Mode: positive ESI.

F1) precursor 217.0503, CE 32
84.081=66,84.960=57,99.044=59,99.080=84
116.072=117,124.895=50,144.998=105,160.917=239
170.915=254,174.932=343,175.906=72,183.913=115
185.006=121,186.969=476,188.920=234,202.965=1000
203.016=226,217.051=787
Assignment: Low-mass fragments fit 84.081 C5H10N+. The spectrum may be mixed. Retention 197 s.

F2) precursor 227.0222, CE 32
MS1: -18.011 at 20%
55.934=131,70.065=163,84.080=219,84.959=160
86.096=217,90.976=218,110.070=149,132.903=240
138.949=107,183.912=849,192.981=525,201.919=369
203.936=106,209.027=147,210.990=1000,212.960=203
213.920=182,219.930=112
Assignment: Reads as inorganic or metal-containing ion. (p = 0.80). Retention 198 s.

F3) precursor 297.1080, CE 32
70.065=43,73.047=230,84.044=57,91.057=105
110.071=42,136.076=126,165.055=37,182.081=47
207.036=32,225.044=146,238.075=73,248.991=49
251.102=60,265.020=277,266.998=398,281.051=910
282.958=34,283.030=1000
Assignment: Reads as siloxane background ion. (p = 0.95) The spectrum may be mixed. Retention 199 s.

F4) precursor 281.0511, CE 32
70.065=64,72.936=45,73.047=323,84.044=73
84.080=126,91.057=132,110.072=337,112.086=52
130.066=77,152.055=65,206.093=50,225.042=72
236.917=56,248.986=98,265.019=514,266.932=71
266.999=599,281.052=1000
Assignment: Reads as siloxane background ion. (p = 0.95). Retention 199 s.

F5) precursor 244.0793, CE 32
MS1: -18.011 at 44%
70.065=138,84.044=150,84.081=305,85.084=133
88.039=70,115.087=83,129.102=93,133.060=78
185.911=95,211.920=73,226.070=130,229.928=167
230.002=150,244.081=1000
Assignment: Precursor loses H2O to 226.070. Low-mass fragments fit 84.081 C5H10N+, 84.044 C4H6NO+, 70.065 C4H8N+. Commonly read as 84.081 (lysine or pipecolate immonium), 84.044 (glutamate or glutamine fragment), 70.065 (proline immonium), though other structures fit. Retention 199 s.

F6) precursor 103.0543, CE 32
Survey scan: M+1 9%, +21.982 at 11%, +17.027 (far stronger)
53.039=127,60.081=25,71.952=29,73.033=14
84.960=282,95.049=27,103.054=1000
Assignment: Tentative composition C8H7+. This scan alone may not settle the call. Retention 206 s.

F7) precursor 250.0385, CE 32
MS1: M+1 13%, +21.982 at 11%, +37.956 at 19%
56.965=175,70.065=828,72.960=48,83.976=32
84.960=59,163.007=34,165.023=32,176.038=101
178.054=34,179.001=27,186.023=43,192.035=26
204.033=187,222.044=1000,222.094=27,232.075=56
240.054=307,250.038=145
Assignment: Reads as calcium adduct ion (CaC10H12NO4+). (p = 0.67). Retention 206 s.

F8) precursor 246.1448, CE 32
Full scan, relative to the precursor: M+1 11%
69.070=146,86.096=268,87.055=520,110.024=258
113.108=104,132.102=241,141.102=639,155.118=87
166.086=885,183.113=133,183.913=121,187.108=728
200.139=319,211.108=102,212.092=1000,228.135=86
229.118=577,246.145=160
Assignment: Ion formula C10H20N3O4+; adduct and structure open. Class: Carboxylic acids and derivatives. (p = 1.00). Retention 206 s.
Fragment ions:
69.070 = C5H9+
86.096 = C5H12N+
87.055 = C3H7N2O+
110.024 = C5H4NO2+
113.108 = C6H13N2+
132.102 = C6H14NO2+
141.102 = C7H13N2O+
155.118 = C8H15N2O+
166.086 = C9H12NO2+
183.113 = C9H15N2O2+
187.108 = C8H15N2O3+
200.139 = C9H18N3O2+
211.108 = C10H15N2O3+
228.135 = C10H18N3O3+
229.118 = C10H17N2O4+
246.145 = C10H20N3O4+ (precursor)

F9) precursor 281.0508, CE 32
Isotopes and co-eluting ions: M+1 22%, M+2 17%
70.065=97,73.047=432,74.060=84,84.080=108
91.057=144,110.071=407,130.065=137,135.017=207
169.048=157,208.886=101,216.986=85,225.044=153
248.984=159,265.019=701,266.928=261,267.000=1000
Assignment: Reads as siloxane background ion. (p = 0.95). Retention 207 s.

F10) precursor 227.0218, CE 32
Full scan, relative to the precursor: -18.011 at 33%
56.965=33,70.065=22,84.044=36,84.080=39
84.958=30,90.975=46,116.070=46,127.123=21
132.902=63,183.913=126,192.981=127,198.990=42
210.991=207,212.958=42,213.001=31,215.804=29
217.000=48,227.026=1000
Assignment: Reads as inorganic or metal-containing ion. (p = 0.80). Retention 207 s.

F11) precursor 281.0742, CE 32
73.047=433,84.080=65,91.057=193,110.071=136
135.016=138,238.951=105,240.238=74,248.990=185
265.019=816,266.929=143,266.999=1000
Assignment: Reads as siloxane background ion. (p = 0.95) The spectrum may be mixed. Retention 208 s.

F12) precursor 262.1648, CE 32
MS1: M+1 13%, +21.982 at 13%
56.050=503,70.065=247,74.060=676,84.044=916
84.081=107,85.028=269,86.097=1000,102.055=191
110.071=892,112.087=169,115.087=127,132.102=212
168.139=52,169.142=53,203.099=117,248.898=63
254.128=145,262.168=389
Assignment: Likely formula C12H23NO5 ([M+H]+, ion C12H24NO5+). Class: Fatty Acyls. This scan alone may not settle the call. (p = 0.84). Retention 208 s.
Fragment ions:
56.050 = C3H6N+
70.065 = C4H8N+
74.060 = C3H8NO+
84.044 = C4H6NO+
84.081 = C5H10N+
85.028 = C4H5O2+
86.097 = C5H12N+
102.055 = C4H8NO2+
132.102 = C6H14NO2+
168.139 = C10H18NO+
262.168 = C12H24NO5+ (precursor)

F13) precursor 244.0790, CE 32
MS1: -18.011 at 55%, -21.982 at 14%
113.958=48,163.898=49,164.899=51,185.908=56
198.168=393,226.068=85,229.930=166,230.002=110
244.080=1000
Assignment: Ion formula C8H15NNaO6+; adduct and structure open. This scan alone may not settle the call. Retention 208 s.

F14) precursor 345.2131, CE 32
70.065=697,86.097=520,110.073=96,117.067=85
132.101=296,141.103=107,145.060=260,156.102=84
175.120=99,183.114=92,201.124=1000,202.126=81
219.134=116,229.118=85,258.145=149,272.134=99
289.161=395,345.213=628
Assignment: Likely formula C15H28N4O5 ([M+H]+, ion C15H29N4O5+). This scan alone may not settle the call. (p = 0.86) The spectrum may be mixed. Retention 208 s.
Fragment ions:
70.065 = C4H8N+
86.097 = C5H12N+
117.067 = C4H9N2O2+
141.103 = C7H13N2O+
145.060 = C5H9N2O3+
156.102 = C8H14NO2+
175.120 = C6H15N4O2+
201.124 = C9H17N2O3+
219.134 = C9H19N2O4+
229.118 = C10H17N2O4+
258.145 = C11H20N3O4+
345.213 = C15H29N4O5+ (precursor)

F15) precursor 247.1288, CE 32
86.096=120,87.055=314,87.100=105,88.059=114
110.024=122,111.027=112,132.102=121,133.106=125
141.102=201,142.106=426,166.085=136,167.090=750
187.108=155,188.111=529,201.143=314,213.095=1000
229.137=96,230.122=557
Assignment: Ion formula C10H19N2O5+; adduct and structure open. Another ion of the same compound would help confirm this. Much of the strong signal is not assigned to this ion. The spectrum may be mixed. Retention 209 s.

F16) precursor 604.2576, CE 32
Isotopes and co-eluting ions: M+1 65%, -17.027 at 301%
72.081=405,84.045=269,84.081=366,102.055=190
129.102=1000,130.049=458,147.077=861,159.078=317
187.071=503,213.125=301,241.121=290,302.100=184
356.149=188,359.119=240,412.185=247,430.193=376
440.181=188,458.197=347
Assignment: Low-mass fragments fit 147.077 C5H11N2O3+, 129.102 C6H13N2O+, 102.055 C4H8NO2+, 84.081 C5H10N+, 84.045 C4H6NO+, 72.081 C4H10N+. Commonly read as 84.081 (lysine or pipecolate immonium), 84.045 (glutamate or glutamine fragment), though other structures fit. Retention 210 s.

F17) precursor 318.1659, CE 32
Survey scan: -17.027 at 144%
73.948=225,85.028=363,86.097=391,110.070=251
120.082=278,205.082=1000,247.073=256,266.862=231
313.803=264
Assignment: Tentative composition C13H24N3O6+. (p = 0.51). Retention 211 s.
Fragment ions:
85.028 = C4H5O2+
86.097 = C5H12N+
110.070 = C5H8N3+
205.082 = C7H13N2O5+
Possible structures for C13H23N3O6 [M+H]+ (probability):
27% Leu-Ala-Asp, CC(C)CC(N)C(=O)NC(C)C(=O)NC(CC(=O)O)C(=O)O
6% Leu-Asp-Ala, CC(C)CC(N)C(=O)NC(CC(=O)O)C(=O)NC(C)C(=O)O
67% not listed

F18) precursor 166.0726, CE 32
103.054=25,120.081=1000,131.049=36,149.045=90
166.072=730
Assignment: Tentative composition C6H8N5O+. Much of the strong signal is not assigned to this ion. The spectrum may be mixed. Retention 211 s.

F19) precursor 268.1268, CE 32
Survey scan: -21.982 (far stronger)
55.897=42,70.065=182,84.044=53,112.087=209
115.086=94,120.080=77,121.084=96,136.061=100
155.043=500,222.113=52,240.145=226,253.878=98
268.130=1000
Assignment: Low-mass fragments fit 136.061 C5H6N5+, 115.086 C5H11N2O+, 112.087 C5H10N3+, 70.065 C4H8N+. Commonly read as 136.061 (protonated adenine), 70.065 (proline immonium), though other structures fit. Retention 212 s.

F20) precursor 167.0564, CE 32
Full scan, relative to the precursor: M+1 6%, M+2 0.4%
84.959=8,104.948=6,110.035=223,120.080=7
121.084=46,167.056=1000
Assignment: Likely 1-Methylxanthine, Cn1c(=O)[nH]c2nc[nH]c2c1=O (C6H6N4O2, [M+H]+). Class: Imidazopyrimidines. (p = 0.87). Retention 213 s.
Fragment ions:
110.035 = C4H4N3O+
167.056 = C6H7N4O2+ (precursor)
Possible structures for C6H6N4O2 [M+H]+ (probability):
87% 1-Methylxanthine, Cn1c(=O)[nH]c2nc[nH]c2c1=O
13% not listed

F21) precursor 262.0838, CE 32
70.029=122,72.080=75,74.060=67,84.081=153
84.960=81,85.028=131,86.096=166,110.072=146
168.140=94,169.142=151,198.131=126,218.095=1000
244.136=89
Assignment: Precursor loses CO2 to 218.095. Low-mass fragments fit 110.072 C5H8N3+, 86.096 C5H12N+, 85.028 C4H5O2+, 84.081 C5H10N+, 74.060 C3H8NO+, 70.029 C3H4NO+. Commonly read as 86.096 (leucine or isoleucine immonium), 84.081 (lysine or pipecolate immonium), though other structures fit. The spectrum may be mixed. Retention 215 s.

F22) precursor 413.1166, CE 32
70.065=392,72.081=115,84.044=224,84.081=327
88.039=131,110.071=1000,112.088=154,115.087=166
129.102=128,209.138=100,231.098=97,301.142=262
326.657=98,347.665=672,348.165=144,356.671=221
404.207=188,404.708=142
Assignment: Ion formula C15H22N2NaO10+; adduct and structure open. This scan alone may not settle the call. Retention 216 s.

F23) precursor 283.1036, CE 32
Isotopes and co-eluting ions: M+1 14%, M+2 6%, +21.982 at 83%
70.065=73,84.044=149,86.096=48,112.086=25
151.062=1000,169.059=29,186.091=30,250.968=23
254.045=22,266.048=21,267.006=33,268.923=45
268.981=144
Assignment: Likely formula C11H14N4O5 ([M+H]+, ion C11H15N4O5+). (p = 0.71). Retention 220 s.
Fragment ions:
70.065 = C4H8N+
84.044 = C4H6NO+
86.096 = C5H12N+
151.062 = C6H7N4O+

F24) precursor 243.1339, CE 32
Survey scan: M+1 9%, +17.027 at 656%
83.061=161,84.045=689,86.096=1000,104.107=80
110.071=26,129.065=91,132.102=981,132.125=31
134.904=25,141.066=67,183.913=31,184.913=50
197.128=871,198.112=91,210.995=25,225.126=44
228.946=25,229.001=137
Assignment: Likely formula C11H18N2O4 ([M+H]+, ion C11H19N2O4+). Class: Carboxylic acids and derivatives. (p = 0.80). Retention 220 s.
Fragment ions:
83.061 = C4H7N2+
84.045 = C4H6NO+
86.096 = C5H12N+
104.107 = C5H14NO+
129.065 = C5H9N2O2+
132.102 = C6H14NO2+
141.066 = C6H9N2O2+
197.128 = C10H17N2O2+
198.112 = C10H16NO3+
Possible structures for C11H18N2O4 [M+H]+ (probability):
4% 3-(5-butan-2-yl-3,6-dioxopiperazin-2-yl)propanoic acid, CCC(C)C1NC(=O)C(CCC(=O)O)NC1=O
4% PyroglutamylIsoleucine, CCC(C)C(NC(=O)C1CCC(=O)N1)C(=O)O
4% Pyroglutamylleucine, CC(C)CC(NC(=O)C1CCC(=O)N1)C(=O)O
88% not listed

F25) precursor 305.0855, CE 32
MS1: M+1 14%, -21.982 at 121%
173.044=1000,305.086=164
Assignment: Likely formula C11H14N4O5 ([M+Na]+, ion C11H14N4NaO5+). This scan alone may not settle the call. (p = 0.90). Retention 220 s.
Fragment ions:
173.044 = C6H6N4NaO+
305.086 = C11H14N4NaO5+ (precursor)

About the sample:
Acquired on: Thermo Q Exactive HF-X Orbitrap
Sample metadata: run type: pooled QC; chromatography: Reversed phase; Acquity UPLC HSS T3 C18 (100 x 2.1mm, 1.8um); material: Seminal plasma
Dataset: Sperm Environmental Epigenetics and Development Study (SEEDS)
